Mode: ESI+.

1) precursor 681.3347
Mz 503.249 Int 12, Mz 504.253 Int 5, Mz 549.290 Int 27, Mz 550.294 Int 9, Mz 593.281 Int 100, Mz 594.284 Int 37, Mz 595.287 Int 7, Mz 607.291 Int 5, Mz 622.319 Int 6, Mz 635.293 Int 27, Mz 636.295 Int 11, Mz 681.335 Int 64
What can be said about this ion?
Mass differences fit C2H6O to 635.293, C5H8O4 to 549.290. Observed at 604 s.

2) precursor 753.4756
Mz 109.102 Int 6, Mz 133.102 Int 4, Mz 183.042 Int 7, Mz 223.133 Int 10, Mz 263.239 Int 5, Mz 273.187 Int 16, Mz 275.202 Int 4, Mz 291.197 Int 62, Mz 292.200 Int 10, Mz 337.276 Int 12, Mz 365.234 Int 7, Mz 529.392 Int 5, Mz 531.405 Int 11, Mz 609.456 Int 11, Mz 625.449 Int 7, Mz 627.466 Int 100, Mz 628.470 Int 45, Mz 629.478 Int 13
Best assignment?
Ranked ion formulas (unconfirmed): C41H69O12+ 0.75. The first would be C41H68O12 as [M+H]+. Assuming C41H69O12+: fragments: 629.478 C39H65O6+, 531.405 C33H55O5+, 529.392 C33H53O5+, 365.234 C21H33O5+, 337.276 C21H37O3+, 291.197 C18H27O3+, 275.202 C18H27O2+, 263.239 C18H31O+, 223.133 C13H19O3+, 183.042 C12H7O2+, 133.102 C10H13+, 109.102 C8H13+. Observed at 611 s.

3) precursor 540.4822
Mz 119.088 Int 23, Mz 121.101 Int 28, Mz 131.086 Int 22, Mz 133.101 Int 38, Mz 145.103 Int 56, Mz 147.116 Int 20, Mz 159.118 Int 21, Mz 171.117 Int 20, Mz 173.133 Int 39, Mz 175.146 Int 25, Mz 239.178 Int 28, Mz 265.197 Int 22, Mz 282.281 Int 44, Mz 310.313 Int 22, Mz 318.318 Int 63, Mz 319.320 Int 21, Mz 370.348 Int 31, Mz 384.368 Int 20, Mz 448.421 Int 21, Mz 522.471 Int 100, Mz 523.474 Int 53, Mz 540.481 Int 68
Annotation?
Mass differences fit H2O to 522.471. Ranked ion formulas (unconfirmed): C36H62NO2+ 0.70; C33H66NO2S+ 0.14. The first would be C36H61NO2 as [M+H]+. Assuming C36H62NO2+: fragment formulas: 522.471 C36H60NO+, 370.348 C26H44N+, 318.318 C22H40N+, 310.313 C20H40NO+, 282.281 C18H36NO+, 265.197 C20H25+, 239.178 C18H23+, 175.146 C13H19+, 173.133 C13H17+, 171.117 C13H15+, 159.118 C12H15+, 147.116 C11H15+, 133.101 C10H13+, 131.086 C10H11+, 121.101 C9H13+. Observed at 613 s.

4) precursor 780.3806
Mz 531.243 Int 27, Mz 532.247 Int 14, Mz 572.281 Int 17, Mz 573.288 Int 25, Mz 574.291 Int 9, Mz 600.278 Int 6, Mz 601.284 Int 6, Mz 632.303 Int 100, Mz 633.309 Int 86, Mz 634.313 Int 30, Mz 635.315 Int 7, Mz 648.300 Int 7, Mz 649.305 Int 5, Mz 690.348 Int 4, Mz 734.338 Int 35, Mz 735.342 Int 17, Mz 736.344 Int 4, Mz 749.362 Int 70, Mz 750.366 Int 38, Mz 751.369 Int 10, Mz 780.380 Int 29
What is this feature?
Mass differences fit CH2O to 750.366, C2H6O to 734.338. Observed at 615 s.

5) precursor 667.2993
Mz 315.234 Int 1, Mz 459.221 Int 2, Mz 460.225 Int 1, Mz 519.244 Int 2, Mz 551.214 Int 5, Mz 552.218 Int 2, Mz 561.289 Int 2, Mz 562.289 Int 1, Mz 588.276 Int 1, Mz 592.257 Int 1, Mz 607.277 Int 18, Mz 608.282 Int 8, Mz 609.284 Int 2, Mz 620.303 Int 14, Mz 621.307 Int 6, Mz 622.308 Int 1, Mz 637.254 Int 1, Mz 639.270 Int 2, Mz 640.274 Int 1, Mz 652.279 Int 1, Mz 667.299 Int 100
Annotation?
Mass differences fit C2H4 to 639.270, C2H4O2 to 607.277. Observed at 617 s.

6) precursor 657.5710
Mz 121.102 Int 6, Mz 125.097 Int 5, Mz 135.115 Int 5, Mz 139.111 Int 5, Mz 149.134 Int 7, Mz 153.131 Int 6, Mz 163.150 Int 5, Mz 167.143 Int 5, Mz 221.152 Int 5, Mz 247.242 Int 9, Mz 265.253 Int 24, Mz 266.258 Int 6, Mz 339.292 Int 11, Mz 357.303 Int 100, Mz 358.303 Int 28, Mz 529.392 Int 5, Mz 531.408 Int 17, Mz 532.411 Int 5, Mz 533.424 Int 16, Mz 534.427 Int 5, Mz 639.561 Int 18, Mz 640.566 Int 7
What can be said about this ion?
Mass differences fit H2O to 639.561. Fragments with one fitting formula: 149.134 C11H17+, 125.097 C8H13O+, 121.102 C9H13+. Observed at 617 s.

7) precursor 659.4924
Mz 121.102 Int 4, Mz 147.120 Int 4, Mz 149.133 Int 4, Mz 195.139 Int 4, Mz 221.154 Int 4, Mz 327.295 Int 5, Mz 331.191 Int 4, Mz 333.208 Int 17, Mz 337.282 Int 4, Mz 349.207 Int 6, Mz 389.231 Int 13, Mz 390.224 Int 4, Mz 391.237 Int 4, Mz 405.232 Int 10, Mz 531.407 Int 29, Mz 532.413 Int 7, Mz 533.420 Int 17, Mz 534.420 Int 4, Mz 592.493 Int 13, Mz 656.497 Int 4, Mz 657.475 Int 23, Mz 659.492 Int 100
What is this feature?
Fragments with one fitting formula: 149.133 C11H17+, 121.102 C9H13+. Observed at 623 s.

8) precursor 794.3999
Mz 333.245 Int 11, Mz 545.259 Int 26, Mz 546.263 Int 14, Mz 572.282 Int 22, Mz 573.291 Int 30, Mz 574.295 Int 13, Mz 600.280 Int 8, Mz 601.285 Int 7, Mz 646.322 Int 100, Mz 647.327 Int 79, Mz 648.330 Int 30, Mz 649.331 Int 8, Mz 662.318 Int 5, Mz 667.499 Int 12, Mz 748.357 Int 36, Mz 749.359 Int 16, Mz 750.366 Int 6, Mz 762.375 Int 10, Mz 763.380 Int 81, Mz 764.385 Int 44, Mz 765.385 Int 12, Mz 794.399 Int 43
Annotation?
Mass differences fit CH2O to 764.385, CH4O to 762.375, C2H6O to 748.357. Observed at 624 s.

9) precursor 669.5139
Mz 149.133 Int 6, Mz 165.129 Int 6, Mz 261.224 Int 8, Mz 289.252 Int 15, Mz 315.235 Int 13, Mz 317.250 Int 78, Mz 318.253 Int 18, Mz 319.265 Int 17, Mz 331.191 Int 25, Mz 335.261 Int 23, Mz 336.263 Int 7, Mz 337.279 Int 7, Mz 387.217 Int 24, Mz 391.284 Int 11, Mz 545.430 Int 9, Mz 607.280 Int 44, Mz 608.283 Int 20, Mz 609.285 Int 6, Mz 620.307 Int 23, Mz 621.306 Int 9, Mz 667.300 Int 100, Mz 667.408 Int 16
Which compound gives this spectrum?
Fragments with one fitting formula: 149.133 C11H17+. Observed at 626 s.

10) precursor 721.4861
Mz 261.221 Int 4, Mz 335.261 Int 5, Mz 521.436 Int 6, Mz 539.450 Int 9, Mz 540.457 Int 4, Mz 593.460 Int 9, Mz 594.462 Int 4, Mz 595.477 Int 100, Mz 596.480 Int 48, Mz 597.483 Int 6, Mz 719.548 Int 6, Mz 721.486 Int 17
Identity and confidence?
Tentatively CCC=CCC=CCC=CCC=CCCCCC(=O)OC(COC(=O)CCCCCCCC=CCC=CCCCCC)COP(=O)(O)OCC or a related isomer (C41H69O8P, [M+H]+). Likely class: Glycerophospholipids. Observed at 628 s.
Ranked candidates for C41H69O8P [M+H]+: 51% CCC=CCC=CCC=CCC=CCCCCC(=O)OC(COC(=O)CCCCCCCC=CCC=CCCCCC)COP(=O)(O)OCC; 4% CCC=CCC=CCC=CCCCCCCCCCC(=O)OC(COC(=O)CCCCCC=CCC=CCC=CCC)COP(=O)(O)OCC; 45% not listed
Fragment ions: 261.221 = C18H29O+; 335.261 = C21H35O3+; 539.450 = C36H59O3+; 593.460 = C39H61O4+; 595.477 = C39H63O4+; 721.486 = C41H70O8P+ precursor

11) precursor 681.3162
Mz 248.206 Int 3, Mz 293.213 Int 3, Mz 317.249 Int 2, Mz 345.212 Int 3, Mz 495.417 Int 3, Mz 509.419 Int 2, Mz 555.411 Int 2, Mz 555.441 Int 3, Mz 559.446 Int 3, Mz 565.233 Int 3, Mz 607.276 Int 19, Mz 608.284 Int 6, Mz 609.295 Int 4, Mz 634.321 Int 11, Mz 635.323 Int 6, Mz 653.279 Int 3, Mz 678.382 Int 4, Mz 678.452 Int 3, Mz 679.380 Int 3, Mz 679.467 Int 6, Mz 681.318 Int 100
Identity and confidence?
Best ion formula, uncertain: C38H47O11+. What was isolated is the M+2 isotope of that ion. Observed at 629 s.

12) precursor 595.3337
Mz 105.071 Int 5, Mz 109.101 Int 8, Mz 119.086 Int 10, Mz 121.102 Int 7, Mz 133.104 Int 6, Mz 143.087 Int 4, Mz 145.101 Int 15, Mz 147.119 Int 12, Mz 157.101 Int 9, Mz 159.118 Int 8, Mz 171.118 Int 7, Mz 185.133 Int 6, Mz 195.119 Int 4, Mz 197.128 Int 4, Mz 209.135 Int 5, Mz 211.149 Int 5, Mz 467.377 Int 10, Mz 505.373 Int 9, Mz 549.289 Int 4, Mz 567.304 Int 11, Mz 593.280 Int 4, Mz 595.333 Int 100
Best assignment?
Mass differences fit C2H4 to 567.304, C2H6O to 549.289. Fragments with one fitting formula: 157.101 C12H13+, 121.102 C9H13+, 119.086 C9H11+, 109.101 C8H13+. Observed at 631 s.

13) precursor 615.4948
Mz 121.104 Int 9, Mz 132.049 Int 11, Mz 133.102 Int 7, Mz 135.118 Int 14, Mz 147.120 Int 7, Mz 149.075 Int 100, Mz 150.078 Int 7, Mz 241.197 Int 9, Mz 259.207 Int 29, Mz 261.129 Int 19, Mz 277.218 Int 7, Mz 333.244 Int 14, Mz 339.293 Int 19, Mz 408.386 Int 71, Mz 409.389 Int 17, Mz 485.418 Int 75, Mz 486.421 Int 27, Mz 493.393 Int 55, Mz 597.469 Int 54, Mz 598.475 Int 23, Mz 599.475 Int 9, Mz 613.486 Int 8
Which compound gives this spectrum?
Ion formula C39H67O5+; adduct and structure open. This scan alone may not settle the call. Observed at 635 s.

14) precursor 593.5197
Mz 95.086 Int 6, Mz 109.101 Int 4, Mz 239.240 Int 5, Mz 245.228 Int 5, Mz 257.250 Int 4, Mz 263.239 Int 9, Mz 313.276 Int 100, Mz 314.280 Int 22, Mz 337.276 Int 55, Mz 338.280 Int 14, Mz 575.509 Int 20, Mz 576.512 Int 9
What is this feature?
Best ion formula, uncertain: C37H69O5+. Observed at 637 s.
Fragment ions: 95.086 = C7H11+; 109.101 = C8H13+; 245.228 = C18H29+; 263.239 = C18H31O+; 313.276 = C19H37O3+; 337.276 = C21H37O3+

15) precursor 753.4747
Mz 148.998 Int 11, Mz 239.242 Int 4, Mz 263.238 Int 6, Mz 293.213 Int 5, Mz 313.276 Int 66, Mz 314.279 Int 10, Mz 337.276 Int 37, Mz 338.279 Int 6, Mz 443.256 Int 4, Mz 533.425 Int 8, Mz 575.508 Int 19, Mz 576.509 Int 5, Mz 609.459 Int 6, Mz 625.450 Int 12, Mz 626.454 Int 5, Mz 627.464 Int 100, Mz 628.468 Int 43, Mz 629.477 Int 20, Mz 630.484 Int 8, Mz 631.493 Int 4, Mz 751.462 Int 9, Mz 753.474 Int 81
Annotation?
Ranked ion formulas (unconfirmed): C36H69N2O14+ 0.18. Observed at 638 s.

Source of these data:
Source given for the study: food metagenome
Acquired on: maXis
Extract: ethanol
Material: Garden Broccoli from heirloom seeds
Method: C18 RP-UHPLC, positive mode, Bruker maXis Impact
Setting: food
Food type: Broccoli_raw
Title: GFOP - Food subset - Ion Identity Networking
Keywords: GFOP, Food, FoodOmics, untargeted metabolomics
